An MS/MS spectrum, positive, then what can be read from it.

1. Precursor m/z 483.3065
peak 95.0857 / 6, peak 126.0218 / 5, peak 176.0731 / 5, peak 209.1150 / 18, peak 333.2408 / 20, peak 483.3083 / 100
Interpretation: Tentative composition C28H44NaO5+. This scan alone may not settle the call. Estimated probability 0.73. Eluted at 324 s.
Assigned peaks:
483.3083 precursor
333.2408 C19H34NaO3+ loss of C9H10O2
209.1150 C10H18NaO3+
95.0857 C7H11+

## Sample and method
Species: Mus musculus
Instrument: Q Exactive
Sample: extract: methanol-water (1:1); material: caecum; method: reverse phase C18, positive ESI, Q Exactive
Dataset: ABX 3D Mouse Plates 1-16
Tags: 3DMouse
Repository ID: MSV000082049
